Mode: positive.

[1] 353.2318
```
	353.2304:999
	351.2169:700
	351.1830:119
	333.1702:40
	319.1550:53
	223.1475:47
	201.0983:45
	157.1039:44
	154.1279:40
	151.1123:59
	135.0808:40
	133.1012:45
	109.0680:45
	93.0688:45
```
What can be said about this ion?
Best ion formula, uncertain: C18H34NaO5+. A better scan would help confirm this. RT 293 s.

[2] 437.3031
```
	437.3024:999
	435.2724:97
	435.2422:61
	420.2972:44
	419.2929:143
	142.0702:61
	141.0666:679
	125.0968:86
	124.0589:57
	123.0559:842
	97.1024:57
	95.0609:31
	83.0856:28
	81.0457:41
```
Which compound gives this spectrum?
C24H41N2O5+; most likely C24H40N2O5 as [M+H]+. No structure assigned. A better scan would help confirm this. RT 296 s.
Annotated peaks: m/z 81.0457 C4H5N2+; m/z 97.1024 C7H13+; m/z 123.0559 C6H7N2O+; m/z 125.0968 C8H13O+; m/z 141.0666 C6H9N2O2+; m/z 419.2929 C24H39N2O4+ (loss of H2O); m/z 437.3024 precursor

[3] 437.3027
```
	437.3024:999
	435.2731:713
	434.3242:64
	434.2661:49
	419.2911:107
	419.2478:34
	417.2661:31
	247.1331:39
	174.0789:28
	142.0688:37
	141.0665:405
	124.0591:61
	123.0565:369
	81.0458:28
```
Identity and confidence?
Best ion formula, uncertain: C24H41N2O5+. A better scan would help confirm this. RT 298 s.
Annotated peaks: m/z 123.0565 C6H7N2O+; m/z 141.0665 C6H9N2O2+; m/z 419.2911 C24H39N2O4+ (loss of H2O); m/z 437.3024 precursor

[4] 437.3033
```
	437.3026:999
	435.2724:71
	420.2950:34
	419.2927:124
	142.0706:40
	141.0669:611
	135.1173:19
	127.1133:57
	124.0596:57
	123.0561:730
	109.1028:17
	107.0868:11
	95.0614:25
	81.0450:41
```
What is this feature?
Best ion formula, uncertain: C24H41N2O5+. A better scan would help confirm this. RT 299 s.
Annotated peaks: m/z 81.0450 C4H5N2+; m/z 123.0561 C6H7N2O+; m/z 127.1133 C8H15O+; m/z 141.0669 C6H9N2O2+; m/z 419.2927 C24H39N2O4+ (loss of H2O); m/z 437.3026 precursor

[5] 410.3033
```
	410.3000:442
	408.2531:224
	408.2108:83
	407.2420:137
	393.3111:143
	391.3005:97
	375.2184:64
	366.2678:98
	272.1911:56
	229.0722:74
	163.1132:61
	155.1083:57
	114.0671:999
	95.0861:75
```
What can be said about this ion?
Best ion formula, uncertain: C22H40N3O4+. This ion alone may not settle the call. RT 300 s.
Annotated peaks: m/z 95.0861 C7H11+; m/z 114.0671 C4H8N3O+; m/z 155.1083 C9H15O2+; m/z 163.1132 C11H15O+; m/z 366.2678 C21H36NO4+ (loss of CH4N2); m/z 410.3000 precursor

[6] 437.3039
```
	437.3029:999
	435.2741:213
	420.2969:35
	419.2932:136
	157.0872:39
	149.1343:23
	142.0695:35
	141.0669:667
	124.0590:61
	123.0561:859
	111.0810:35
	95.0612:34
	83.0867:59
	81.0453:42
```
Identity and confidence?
C24H41N2O5+; most likely C24H40N2O5 as [M+H]+. No structure assigned. A better scan would help confirm this. RT 301 s.
Annotated peaks: m/z 81.0453 C4H5N2+; m/z 83.0867 C6H11+; m/z 111.0810 C7H11O+; m/z 123.0561 C6H7N2O+; m/z 141.0669 C6H9N2O2+; m/z 157.0872 C8H13O3+; m/z 419.2932 C24H39N2O4+ (loss of H2O); m/z 437.3029 precursor

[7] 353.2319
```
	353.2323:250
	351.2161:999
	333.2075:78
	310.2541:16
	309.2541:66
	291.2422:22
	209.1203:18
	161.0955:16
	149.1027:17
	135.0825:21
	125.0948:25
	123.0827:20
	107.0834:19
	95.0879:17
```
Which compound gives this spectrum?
Best ion formula, uncertain: C18H34NaO5+. A better scan would help confirm this. RT 301 s.

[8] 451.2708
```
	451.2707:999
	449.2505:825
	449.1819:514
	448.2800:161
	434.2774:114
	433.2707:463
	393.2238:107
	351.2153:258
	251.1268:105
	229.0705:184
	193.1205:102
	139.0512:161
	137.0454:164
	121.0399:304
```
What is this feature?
Unassigned. RT 303 s.

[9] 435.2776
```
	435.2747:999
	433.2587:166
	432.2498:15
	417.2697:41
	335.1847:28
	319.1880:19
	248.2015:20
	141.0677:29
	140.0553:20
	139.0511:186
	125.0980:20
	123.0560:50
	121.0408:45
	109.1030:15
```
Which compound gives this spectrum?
Neutral losses: H2O to 417.2697. Low-mass fragments fit 109.1030 C8H13+. RT 309 s.

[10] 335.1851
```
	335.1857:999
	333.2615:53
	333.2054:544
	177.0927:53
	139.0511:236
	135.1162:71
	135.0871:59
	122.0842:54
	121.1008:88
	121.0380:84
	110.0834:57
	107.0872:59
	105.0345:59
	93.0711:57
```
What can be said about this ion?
Low-mass fragments fit 107.0872 C8H11+, 93.0711 C7H9+. RT 309 s.

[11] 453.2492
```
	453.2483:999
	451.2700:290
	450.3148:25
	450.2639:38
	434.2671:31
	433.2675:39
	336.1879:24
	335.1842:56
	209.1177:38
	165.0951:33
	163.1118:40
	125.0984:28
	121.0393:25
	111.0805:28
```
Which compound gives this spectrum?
Best ion formula, uncertain: C23H34N4NaO4+. This ion alone may not settle the call. RT 314 s.

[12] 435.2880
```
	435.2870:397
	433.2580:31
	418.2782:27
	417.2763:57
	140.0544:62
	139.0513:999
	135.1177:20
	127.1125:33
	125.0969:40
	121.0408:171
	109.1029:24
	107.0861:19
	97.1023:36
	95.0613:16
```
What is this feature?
C24H39N2O5+; most likely C24H38N2O5 as [M+H]+. No structure assigned. RT 315 s.
Structure candidates for C24H38N2O5 [M+H]+, most likely first: O=C(O)CCCCCCCCCCCCCCCCC(=O)Nc1ncccc1C(=O)O (in silico): 0.11; something else: 0.89
Annotated peaks: m/z 121.0408 C6H5N2O+; m/z 139.0513 C6H7N2O2+; m/z 417.2763 C24H37N2O4+ (loss of H2O); m/z 435.2870 precursor

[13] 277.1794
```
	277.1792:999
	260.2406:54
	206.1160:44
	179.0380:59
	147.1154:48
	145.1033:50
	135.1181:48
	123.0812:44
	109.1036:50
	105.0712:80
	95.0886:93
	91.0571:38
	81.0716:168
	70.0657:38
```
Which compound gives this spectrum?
Low-mass fragments fit 135.1181 C10H15+, 109.1036 C8H13+, 105.0712 C8H9+, 81.0716 C6H9+, 70.0657 C4H8N+. RT 316 s.

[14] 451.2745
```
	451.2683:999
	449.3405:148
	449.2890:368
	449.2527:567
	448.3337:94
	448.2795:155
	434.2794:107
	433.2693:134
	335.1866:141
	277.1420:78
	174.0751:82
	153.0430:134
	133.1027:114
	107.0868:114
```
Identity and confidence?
Low-mass fragments fit 133.1027 C10H13+, 107.0868 C8H11+. RT 318 s.

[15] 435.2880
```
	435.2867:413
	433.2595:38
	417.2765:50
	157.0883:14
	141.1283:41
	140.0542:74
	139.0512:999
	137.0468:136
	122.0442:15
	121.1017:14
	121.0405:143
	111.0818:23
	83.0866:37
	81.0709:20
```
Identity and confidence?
C24H39N2O5+; most likely C24H38N2O5 as [M+H]+. No structure assigned. A better scan would help confirm this. RT 320 s.
Annotated peaks: m/z 121.0405 C6H5N2O+; m/z 137.0468 C4H9O5+; m/z 139.0512 C6H7N2O2+; m/z 141.1283 C9H17O+; m/z 417.2765 C24H37N2O4+ (loss of H2O); m/z 435.2867 precursor

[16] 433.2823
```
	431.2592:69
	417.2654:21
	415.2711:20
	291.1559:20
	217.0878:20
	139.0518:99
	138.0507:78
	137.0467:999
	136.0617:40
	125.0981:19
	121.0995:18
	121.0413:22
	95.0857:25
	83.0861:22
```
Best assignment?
Best ion formula, uncertain: C23H37N4O4+. RT 324 s.
Annotated peaks: m/z 137.0467 C5H5N4O+

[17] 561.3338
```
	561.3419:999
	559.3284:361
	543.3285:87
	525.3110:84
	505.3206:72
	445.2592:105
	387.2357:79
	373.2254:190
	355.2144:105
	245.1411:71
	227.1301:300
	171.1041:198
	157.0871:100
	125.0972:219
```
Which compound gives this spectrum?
Neutral losses: 2 H2O to 525.3110. RT 327 s.

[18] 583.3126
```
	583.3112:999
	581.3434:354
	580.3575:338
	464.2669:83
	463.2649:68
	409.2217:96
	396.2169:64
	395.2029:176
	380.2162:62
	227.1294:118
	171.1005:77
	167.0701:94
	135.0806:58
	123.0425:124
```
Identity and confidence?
Best ion formula, uncertain: C28H48NaO11+. This ion alone may not settle the call. RT 327 s.
Annotated peaks: m/z 123.0425 C5H8NaO2+; m/z 171.1005 C7H16NaO3+; m/z 395.2029 C19H32NaO7+ (loss of C9H16O4); m/z 583.3112 precursor

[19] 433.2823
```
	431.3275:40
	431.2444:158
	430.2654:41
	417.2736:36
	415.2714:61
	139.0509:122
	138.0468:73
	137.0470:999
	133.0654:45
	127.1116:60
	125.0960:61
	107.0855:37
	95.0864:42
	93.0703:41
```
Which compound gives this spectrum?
Formula candidates: C23H37N4O4+ (score 0.16, explains 78%). RT 329 s.

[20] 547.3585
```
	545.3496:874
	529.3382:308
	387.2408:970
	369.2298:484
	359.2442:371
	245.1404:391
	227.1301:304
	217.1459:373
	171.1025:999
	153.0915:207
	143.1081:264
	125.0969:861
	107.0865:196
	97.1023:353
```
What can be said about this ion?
Low-mass fragments fit 97.1023 C7H13+. Formula candidates: C31H51N2O4S+ (score 0.09, explains 92%). RT 330 s.

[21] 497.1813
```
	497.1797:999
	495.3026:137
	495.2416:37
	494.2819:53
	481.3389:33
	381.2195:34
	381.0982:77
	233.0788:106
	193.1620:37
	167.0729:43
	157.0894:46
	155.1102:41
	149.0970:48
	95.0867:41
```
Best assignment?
Ion formula C25H30NaO9+; adduct and structure open. A better scan would help confirm this. RT 334 s.

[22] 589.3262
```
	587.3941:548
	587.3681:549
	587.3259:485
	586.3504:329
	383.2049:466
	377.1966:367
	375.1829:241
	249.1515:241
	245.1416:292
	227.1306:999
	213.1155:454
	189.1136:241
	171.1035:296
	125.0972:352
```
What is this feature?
Best ion formula, uncertain: C29H49O12+. RT 334 s.
Annotated peaks: m/z 125.0972 C8H13O+; m/z 171.1035 C9H15O3+; m/z 189.1136 C9H17O4+; m/z 213.1155 C11H17O4+; m/z 227.1306 C12H19O4+; m/z 245.1416 C12H21O5+; m/z 249.1515 C15H21O3+

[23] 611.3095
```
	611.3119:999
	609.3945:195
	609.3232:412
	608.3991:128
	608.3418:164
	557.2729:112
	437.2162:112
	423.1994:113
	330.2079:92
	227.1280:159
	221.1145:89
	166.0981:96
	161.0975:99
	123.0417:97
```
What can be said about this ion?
Ion formula C29H48NaO12+; adduct and structure open. A better scan would help confirm this. RT 334 s.
Annotated peaks: m/z 123.0417 C5H8NaO2+; m/z 161.0975 C11H13O+; m/z 221.1145 C11H18NaO3+; m/z 423.1994 C20H32NaO8+ (loss of C9H16O4); m/z 611.3119 precursor

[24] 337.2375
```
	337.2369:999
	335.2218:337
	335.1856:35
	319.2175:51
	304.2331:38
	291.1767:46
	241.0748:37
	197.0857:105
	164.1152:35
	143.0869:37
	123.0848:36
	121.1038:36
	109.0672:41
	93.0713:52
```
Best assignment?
Low-mass fragments fit 121.1038 C9H13+, 109.0672 C7H9O+, 93.0713 C7H9+. RT 335 s.

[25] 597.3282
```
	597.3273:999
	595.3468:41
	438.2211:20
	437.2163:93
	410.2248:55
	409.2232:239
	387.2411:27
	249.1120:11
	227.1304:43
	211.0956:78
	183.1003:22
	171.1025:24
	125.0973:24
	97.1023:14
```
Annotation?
Best ion formula, uncertain: C29H50NaO11+. RT 337 s.
Annotated peaks: m/z 97.1023 C7H13+; m/z 125.0973 C8H13O+; m/z 171.1025 C9H15O3+; m/z 183.1003 C8H16NaO3+; m/z 211.0956 C9H16NaO4+; m/z 227.1304 C12H19O4+; m/z 437.2163 C21H34NaO8+ (loss of C8H16O3); m/z 597.3273 precursor

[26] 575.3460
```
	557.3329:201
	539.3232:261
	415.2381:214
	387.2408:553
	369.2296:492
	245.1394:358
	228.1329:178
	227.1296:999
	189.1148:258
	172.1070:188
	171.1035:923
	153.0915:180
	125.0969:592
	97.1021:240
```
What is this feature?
Best ion formula, uncertain: C29H51O11+. RT 338 s.
Annotated peaks: m/z 97.1021 C7H13+; m/z 125.0969 C8H13O+; m/z 153.0915 C9H13O2+; m/z 171.1035 C9H15O3+; m/z 189.1148 C9H17O4+; m/z 227.1296 C12H19O4+; m/z 245.1394 C12H21O5+; m/z 369.2296 C20H33O6+; m/z 387.2408 C20H35O7+ (loss of C9H16O4); m/z 415.2381 C21H35O8+ (loss of C8H16O3); m/z 539.3232 C29H47O9+ (loss of 2 H2O); m/z 557.3329 C29H49O10+ (loss of H2O)

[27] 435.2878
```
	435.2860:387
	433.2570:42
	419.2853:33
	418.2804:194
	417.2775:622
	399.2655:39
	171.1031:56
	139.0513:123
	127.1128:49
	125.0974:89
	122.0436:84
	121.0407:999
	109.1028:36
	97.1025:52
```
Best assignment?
Neutral losses: H2O to 417.2775. Low-mass fragments fit 97.1025 C7H13+. RT 340 s.

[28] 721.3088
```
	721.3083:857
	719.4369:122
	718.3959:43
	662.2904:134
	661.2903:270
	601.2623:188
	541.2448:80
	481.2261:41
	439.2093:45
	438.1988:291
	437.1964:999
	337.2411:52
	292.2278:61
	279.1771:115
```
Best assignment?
Best ion formula, uncertain: C34H50NaO15+. RT 342 s.
Annotated peaks: m/z 437.1964 C24H30NaO6+; m/z 439.2093 C24H32NaO6+; m/z 541.2448 C28H38NaO9+ (loss of C6H12O6); m/z 601.2623 C30H42NaO11+ (loss of C4H8O4); m/z 721.3083 precursor

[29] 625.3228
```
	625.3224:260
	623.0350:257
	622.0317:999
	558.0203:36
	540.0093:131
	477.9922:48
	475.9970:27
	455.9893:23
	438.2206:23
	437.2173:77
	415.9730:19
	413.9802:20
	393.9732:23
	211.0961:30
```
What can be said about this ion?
Ion formula C30H50NaO12+; adduct and structure open. This ion alone may not settle the call. Some main peaks are unassigned, so the spectrum may be mixed. RT 344 s.

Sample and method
Organism: Homo sapiens
Instrument: maXis
Study design: Pregnant participants took a probiotic supplement intended to promote a vaginal microbiome associated with lower risk of spontaneous preterm birth. Vaginal swabs, rectal swabs and urine were collected before and after supplementation and profiled by untargeted LC-MS/MS.
Sample metadata: method: C18 RP-UHPLC, positive, Bruker maXis Impact; treatment: before probiotic supplement; clinical group: pregnant; material: rectal swab
Title: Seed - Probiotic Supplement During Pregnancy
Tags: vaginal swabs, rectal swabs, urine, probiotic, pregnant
